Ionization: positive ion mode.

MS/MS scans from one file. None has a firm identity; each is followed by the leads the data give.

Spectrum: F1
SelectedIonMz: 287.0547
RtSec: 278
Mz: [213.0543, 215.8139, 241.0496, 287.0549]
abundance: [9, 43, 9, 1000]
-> Tentative composition C15H11O6+.

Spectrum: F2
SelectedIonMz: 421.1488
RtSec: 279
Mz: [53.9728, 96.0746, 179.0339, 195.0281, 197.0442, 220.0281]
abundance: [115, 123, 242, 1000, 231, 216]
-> C21H25O9+; most likely C21H24O9 as [M+H]+. No structure assigned. (p = 0.77).
Annotated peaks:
  m/z 179.0339 C9H7O4+
  m/z 195.0281 C9H7O5+
  m/z 197.0442 C9H9O5+

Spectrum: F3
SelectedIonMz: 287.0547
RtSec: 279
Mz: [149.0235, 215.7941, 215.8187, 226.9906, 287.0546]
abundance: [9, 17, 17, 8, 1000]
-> Tentative composition C15H11O6+. A better scan would help confirm this.

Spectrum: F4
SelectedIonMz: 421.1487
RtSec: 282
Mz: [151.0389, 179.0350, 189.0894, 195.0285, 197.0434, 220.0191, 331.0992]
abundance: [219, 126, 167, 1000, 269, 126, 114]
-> C21H25O9+; most likely C21H24O9 as [M+H]+. No structure assigned. (p = 0.79).
Annotated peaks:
  m/z 151.0389 C8H7O3+
  m/z 195.0285 C9H7O5+

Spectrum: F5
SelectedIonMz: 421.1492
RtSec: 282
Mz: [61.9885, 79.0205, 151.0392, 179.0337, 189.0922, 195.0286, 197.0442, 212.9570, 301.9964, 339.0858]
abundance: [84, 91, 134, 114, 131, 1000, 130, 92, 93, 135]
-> C21H25O9+; most likely C21H24O9 as [M+H]+. No structure assigned. (p = 0.79).
Annotated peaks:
  m/z 151.0392 C8H7O3+
  m/z 179.0337 C9H7O4+
  m/z 195.0286 C9H7O5+
  m/z 197.0442 C9H9O5+
  m/z 339.0858 C19H15O6+ (C2H10O3 lost)

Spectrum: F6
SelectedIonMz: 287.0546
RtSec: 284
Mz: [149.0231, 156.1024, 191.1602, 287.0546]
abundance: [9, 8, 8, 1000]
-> Tentative composition C15H11O6+.

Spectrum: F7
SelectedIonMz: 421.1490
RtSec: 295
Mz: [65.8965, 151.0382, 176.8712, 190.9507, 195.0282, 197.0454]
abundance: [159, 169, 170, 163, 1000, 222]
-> Tentative composition C21H25O9+. (p = 0.75).
Annotated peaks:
  m/z 151.0382 C8H7O3+
  m/z 195.0282 C9H7O5+
  m/z 197.0454 C9H9O5+

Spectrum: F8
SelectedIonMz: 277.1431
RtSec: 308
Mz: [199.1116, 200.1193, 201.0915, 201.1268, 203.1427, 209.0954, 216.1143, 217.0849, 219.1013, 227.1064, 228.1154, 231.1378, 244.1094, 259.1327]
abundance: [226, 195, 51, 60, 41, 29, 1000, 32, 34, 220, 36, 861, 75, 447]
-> C16H21O4+; most likely C16H20O4 as [M+H]+. No structure assigned. (p = 0.90).
Annotated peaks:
  m/z 199.1116 C14H15O+ (C2H6O3 lost)
  m/z 200.1193 C14H16O+•
  m/z 201.0915 C13H13O2+ (C3H8O2 lost)
  m/z 201.1268 C14H17O+ (C2H4O3 lost)
  m/z 203.1427 C14H19O+ (C2H2O3 lost)
  m/z 216.1143 C14H16O2+•
  m/z 227.1064 C15H15O2+ (CH6O2 lost)
  m/z 231.1378 C15H19O2+ (CH2O2 lost)
  m/z 259.1327 C16H19O3+ (H2O lost)
